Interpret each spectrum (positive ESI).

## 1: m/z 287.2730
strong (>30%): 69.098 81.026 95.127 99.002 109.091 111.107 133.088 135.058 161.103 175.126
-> Formula: undetermined. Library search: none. Observed at 2556 s.

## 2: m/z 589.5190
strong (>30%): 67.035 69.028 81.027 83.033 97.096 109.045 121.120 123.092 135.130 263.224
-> Formula: undetermined. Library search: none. Observed at 2556 s.

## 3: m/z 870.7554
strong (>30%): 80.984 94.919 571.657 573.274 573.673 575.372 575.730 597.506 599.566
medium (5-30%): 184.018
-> Tentative composition C55H100NO6+. Observed at 2556 s.

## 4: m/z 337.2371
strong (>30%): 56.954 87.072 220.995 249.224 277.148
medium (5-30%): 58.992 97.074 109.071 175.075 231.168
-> Tentative composition C20H33O4+. Much of the strong signal is not assigned to this ion. Observed at 2556 s.

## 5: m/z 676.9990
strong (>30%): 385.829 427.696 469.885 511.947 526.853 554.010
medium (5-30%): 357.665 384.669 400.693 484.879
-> Likely inorganic or metal-containing ion. Observed at 2556 s.

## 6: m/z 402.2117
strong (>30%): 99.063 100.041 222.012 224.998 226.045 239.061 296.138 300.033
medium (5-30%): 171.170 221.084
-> Likely siloxane background ion. A better scan would help confirm this. Observed at 2557 s.

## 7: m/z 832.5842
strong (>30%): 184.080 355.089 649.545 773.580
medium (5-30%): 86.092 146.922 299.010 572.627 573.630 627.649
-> Tentative composition C48H83NO8P+. A better scan would help confirm this. Observed at 2557 s.

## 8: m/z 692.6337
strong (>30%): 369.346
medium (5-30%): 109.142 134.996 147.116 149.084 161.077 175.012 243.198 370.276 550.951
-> Composition C47H82NO2+; not identified further. Much of the strong signal is not assigned to this ion. Observed at 2558 s.

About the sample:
Sample origin: Homo sapiens
Mass spectrometer: Orbitrap Eclipse
Preparation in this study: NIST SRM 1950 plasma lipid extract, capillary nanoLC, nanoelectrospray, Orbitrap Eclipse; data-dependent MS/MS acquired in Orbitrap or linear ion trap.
Method: MS/MS in quadrupole linear ion trap
Material: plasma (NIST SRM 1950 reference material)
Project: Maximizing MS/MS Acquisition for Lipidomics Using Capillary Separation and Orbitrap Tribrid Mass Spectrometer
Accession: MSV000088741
